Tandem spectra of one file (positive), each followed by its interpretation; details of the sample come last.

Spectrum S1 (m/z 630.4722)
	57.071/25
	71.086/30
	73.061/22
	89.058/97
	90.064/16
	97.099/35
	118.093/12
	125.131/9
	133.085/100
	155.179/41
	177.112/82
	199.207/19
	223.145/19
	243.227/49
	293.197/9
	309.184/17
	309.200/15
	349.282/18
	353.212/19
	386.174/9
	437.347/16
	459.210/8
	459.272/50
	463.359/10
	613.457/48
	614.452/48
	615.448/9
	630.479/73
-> C31H68NO11+; most likely C31H64O11 as [M+NH4]+. No structure assigned. This scan alone may not settle the call. (p = 0.78). RT 2.5 min.
Peaks:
- 57.071 C4H9+
- 71.086 C5H11+
- 89.058 C4H9O2+
- 97.099 C7H13+
- 125.131 C9H17+
- 133.085 C6H13O3+
- 155.179 C11H23+
- 177.112 C8H17O4+
- 293.197 C14H29O6+
- 309.184 C21H25O2+
- 437.347 C23H49O7+ loss of C8H19NO4
- 630.479 C31H68NO11+ precursor
Possible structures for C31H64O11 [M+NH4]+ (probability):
- CCCCCCCCCCCOCCOCCOCCOCCOCCOCCOCCOCCOCCOCCO, p=31%
- CCCCCC(CCCCC)OCCOCCOCCOCCOCCOCCOCCOCCOCCOCCO, p=3%
- CCCCCCOCCOCCOCCOCCOCCOCCOCCOCCOCCOCCOCCCCC, p=3%
- CCCCCCCCCCCCCOC(O)COCCOCCOCCOCCOCCOCCOCCOCCO, p=3%
- other, p=60%

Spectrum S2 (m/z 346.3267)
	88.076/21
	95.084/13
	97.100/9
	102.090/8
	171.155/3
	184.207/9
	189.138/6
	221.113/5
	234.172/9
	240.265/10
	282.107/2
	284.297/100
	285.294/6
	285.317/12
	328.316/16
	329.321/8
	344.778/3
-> [M+H]+ of C20H43NO3; a weak lead is 2-[2-(2-hydroxyethoxy)ethyl-tetradecylamino]ethanol, CCCCCCCCCCCCCCN(CCO)CCOCCO or something close to it. (p = 0.60). RT 2.2 min.
Peaks:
- 88.076 C4H10NO+
- 95.084 C7H11+
- 97.100 C7H13+
- 102.090 C5H12NO+
- 184.207 C12H26N+ loss of C8H18O3
- 284.297 C18H38NO+ loss of C2H6O2
- 285.317 C19H41O+ loss of CH3NO2
Possible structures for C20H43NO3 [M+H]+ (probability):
- 2-[2-(2-hydroxyethoxy)ethyl-tetradecylamino]ethanol, CCCCCCCCCCCCCCN(CCO)CCOCCO, p=60%
- other, p=40%

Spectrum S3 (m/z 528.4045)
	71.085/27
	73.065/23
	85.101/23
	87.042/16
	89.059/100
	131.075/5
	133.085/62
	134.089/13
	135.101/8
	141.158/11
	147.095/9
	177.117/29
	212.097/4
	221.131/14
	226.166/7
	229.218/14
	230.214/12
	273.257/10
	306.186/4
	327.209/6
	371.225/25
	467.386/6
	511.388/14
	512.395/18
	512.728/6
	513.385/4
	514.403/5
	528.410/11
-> [M+NH4]+ of C26H54O9; a weak lead is CCCCCCCCCCOCCOCCOCCOCCOCCOCCOCCOCCO or something close to it. Class: Organooxygen compounds. This scan alone may not settle the call. (p = 0.57). RT 2.4 min.
Peaks:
- 71.085 C5H11+
- 73.065 C4H9O+
- 85.101 C6H13+
- 87.042 C4H7O2+
- 89.059 C4H9O2+
- 133.085 C6H13O3+
- 135.101 C6H15O3+
- 221.131 C17H17+
- 273.257 C20H33+
- 371.225 C16H35O9+ loss of C10H23N
- 528.410 C26H58NO9+ precursor
Possible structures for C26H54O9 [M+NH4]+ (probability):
- CCCCCCCCCCOCCOCCOCCOCCOCCOCCOCCOCCO, p=57%
- other, p=43%

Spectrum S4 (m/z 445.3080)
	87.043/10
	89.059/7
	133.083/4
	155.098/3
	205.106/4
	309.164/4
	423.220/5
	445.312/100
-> C22H46NaO7+; most likely C22H46O7 as [M+Na]+. No structure assigned. Class: Organooxygen compounds. This ion alone may not settle the call. (p = 0.86). RT 2.4 min.
Peaks:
- 87.043 C4H7O2+
- 89.059 C4H9O2+
- 205.106 C9H17O5+
- 445.312 C22H46NaO7+ precursor

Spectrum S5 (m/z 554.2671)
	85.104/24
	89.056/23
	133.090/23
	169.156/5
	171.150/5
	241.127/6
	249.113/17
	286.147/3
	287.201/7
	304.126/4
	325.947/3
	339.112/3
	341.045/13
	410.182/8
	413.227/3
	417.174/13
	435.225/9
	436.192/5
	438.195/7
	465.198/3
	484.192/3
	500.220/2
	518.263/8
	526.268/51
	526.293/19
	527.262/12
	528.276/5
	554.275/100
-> Best ion formula, uncertain: C31H40NO8+. This spectrum alone may not be enough to confirm it. RT 2.2 min.

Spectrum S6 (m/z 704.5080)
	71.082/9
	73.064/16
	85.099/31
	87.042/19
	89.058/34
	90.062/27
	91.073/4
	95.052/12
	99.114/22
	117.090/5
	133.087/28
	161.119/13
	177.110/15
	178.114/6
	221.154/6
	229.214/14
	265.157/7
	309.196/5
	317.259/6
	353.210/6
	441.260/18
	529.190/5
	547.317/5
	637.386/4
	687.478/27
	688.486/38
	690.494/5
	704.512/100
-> Best ion formula, uncertain: C34H74NO13+. RT 2.3 min.

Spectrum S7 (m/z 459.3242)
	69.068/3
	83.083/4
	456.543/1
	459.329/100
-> Ion formula C23H48NaO7+; adduct and structure open. This ion alone may not settle the call. RT 2.5 min.

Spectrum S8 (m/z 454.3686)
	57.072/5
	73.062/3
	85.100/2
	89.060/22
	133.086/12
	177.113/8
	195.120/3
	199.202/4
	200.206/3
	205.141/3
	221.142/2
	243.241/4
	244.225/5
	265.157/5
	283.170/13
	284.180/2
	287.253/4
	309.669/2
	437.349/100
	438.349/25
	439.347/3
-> C23H52NO7+; most likely C23H48O7 as [M+NH4]+. No structure assigned. Class: Organooxygen compounds. This scan alone may not settle the call. (p = 0.92). RT 2.5 min.
Peaks:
- 89.060 C4H9O2+
- 133.086 C6H13O3+
- 177.113 C8H17O4+
- 244.225 C14H30NO2+
- 437.349 C23H49O7+ loss of NH3
Possible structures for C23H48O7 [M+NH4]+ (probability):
- CCCCCCCCCCCOCCOCCOCCOCCOCCOCCO, p=19%
- other, p=81%

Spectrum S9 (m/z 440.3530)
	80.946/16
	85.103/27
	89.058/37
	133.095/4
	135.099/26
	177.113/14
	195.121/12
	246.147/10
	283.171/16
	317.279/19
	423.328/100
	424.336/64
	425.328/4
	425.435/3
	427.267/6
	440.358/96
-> Ion formula C22H50NO7+; adduct and structure open. This scan alone may not settle the call. RT 2.4 min.

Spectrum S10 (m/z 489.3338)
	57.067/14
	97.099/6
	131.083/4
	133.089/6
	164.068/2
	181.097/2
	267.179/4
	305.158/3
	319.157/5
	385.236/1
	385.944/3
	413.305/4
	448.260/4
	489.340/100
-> Ion formula C24H50NaO8+; adduct and structure open. This ion alone may not settle the call. RT 2.4 min.

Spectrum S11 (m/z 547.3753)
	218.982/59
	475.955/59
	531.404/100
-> Ion formula C27H56NaO9+; adduct and structure open. This ion alone may not settle the call. RT 2.5 min.

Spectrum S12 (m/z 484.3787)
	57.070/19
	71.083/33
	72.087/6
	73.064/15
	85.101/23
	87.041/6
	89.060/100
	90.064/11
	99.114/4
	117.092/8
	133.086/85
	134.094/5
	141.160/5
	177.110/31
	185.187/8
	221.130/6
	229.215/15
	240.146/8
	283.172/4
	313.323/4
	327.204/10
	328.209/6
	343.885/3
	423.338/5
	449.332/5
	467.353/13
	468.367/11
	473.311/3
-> [M+NH4]+ of C24H50O8; a weak lead is CCCCCCCCCCOCCOCCOCCOCCOCCOCCOCCO or something close to it. (p = 0.66). RT 2.4 min.
Peaks:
- 57.070 C4H9+
- 73.064 C4H9O+
- 85.101 C6H13+
- 89.060 C4H9O2+
- 117.092 C6H13O2+
- 133.086 C6H13O3+
- 229.215 C14H29O2+
- 240.146 C9H22NO6+
- 467.353 C24H51O8+ loss of NH3
Possible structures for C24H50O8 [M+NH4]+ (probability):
- CCCCCCCCCCOCCOCCOCCOCCOCCOCCOCCO, p=66%
- other, p=34%

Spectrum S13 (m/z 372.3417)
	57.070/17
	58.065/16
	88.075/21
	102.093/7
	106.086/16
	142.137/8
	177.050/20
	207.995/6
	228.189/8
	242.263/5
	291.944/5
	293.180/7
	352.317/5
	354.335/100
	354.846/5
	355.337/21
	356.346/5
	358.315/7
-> Best ion formula, uncertain: C22H46NO3+. This scan alone may not settle the call. (p = 0.84). RT 2.2 min.
Peaks:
- 57.070 C4H9+
- 58.065 C3H8N+
- 88.075 C4H10NO+
- 106.086 C4H12NO2+
- 354.335 C22H44NO2+ loss of H2O

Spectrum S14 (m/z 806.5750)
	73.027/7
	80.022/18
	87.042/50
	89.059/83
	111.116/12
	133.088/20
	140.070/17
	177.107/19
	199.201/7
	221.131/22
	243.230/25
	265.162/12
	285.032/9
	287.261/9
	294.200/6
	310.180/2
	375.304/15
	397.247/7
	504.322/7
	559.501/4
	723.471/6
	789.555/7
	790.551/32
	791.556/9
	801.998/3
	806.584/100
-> Best ion formula, uncertain: C39H84NO15+. This scan alone may not settle the call. (p = 0.73). RT 2.4 min.
Peaks:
- 73.027 C3H5O2+
- 89.059 C4H9O2+
- 111.116 C8H15+
- 221.131 C17H17+
- 243.230 C15H31O2+
- 265.162 C12H25O6+
- 375.304 C28H39+
- 397.247 C29H33O+
- 789.555 C39H81O15+ loss of NH3
- 790.551 C38H80NO15+ loss of CH4
- 806.584 C39H84NO15+ precursor

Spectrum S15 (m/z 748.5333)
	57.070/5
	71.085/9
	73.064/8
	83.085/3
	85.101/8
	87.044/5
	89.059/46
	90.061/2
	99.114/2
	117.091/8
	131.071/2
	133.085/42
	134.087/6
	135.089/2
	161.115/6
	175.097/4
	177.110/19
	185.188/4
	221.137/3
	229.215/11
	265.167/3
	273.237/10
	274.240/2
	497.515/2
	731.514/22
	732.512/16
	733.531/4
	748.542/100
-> Best ion formula, uncertain: C36H78NO14+. This scan alone may not settle the call. (p = 0.73). RT 2.3 min.
Peaks:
- 57.070 C4H9+
- 71.085 C5H11+
- 73.064 C4H9O+
- 83.085 C6H11+
- 85.101 C6H13+
- 87.044 C4H7O2+
- 89.059 C4H9O2+
- 117.091 C6H13O2+
- 131.071 C6H11O3+
- 133.085 C6H13O3+
- 161.115 C8H17O3+
- 175.097 C8H15O4+
- 177.110 C8H17O4+
- 185.188 C12H25O+
- 221.137 C10H21O5+
- 229.215 C14H29O2+
- 731.514 C36H75O14+ loss of NH3
- 732.512 C35H74NO14+ loss of CH4
- 748.542 C36H78NO14+ precursor

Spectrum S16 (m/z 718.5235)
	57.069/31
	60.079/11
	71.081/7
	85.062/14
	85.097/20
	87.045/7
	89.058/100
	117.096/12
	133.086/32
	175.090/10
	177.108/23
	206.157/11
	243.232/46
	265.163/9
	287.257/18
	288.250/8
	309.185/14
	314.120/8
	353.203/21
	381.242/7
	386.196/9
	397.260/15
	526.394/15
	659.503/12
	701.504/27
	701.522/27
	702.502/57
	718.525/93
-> Best ion formula, uncertain: C35H76NO13+. This scan alone may not settle the call. (p = 0.81). RT 2.4 min.
Peaks:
- 57.069 C4H9+
- 89.058 C4H9O2+
- 133.086 C6H13O3+
- 243.232 C15H31O2+
- 265.163 C12H25O6+
- 287.257 C17H35O3+
- 288.250 C16H34NO3+
- 309.185 C21H25O2+
- 381.242 C25H33O3+
- 526.394 C26H56NO9+ loss of C9H20O4
- 701.504 C35H73O13+ loss of NH3
- 702.502 C34H72NO13+ loss of CH4
- 718.525 C35H76NO13+ precursor

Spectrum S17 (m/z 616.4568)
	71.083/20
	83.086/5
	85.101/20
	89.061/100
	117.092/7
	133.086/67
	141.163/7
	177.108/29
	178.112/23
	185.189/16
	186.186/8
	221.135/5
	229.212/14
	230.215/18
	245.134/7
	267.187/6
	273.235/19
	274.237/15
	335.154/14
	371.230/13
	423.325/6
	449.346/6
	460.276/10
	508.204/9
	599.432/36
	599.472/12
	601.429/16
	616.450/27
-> C30H66NO11+; most likely C30H62O11 as [M+NH4]+. No structure assigned. This scan alone may not settle the call. (p = 0.90). RT 2.3 min.
Peaks:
- 83.086 C6H11+
- 85.101 C6H13+
- 89.061 C4H9O2+
- 117.092 C6H13O2+
- 133.086 C6H13O3+
- 141.163 C10H21+
- 185.189 C12H25O+
- 186.186 C11H24NO+
- 245.134 C19H17+
- 274.237 C15H32NO3+
- 371.230 C16H35O9+
- 460.276 C19H42NO11+ loss of C11H24
- 599.432 C30H63O11+ loss of NH3
Possible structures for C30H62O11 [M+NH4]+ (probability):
- CCCCCCCCCCOCCOCCOCCOCCOCCOCCOCCOCCOCCOCCO, p=39%
- other, p=61%

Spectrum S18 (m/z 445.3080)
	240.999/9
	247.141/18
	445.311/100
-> Ion formula C22H46NaO7+; adduct and structure open. This ion alone may not settle the call. RT 2.4 min.

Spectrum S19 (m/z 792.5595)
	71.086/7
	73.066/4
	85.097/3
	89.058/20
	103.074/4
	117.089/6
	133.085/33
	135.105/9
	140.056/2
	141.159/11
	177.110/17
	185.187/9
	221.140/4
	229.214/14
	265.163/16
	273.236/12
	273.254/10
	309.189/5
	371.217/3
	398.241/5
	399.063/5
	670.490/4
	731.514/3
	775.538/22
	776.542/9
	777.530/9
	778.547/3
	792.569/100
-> Best ion formula, uncertain: C38H82NO15+. This scan alone may not settle the call. (p = 0.75). RT 2.3 min.
Peaks:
- 71.086 C5H11+
- 73.066 C4H9O+
- 89.058 C4H9O2+
- 103.074 C5H11O2+
- 133.085 C6H13O3+
- 229.214 C14H29O2+
- 265.163 C12H25O6+
- 309.189 C14H29O7+
- 371.217 C23H31O4+
- 398.241 C17H36NO9+
- 731.514 C36H75O14+ loss of C2H7NO
- 775.538 C38H79O15+ loss of NH3
- 792.569 C38H82NO15+ precursor

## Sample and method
Sample origin: Antarctic bacteria
Acquired on: Agilent QTOF
Preparation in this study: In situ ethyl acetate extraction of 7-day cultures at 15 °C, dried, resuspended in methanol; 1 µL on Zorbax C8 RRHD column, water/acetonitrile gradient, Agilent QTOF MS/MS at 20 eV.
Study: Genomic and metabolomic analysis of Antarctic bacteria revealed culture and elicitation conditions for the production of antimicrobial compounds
Tags: Metabolome, Antarctic, Bacteria
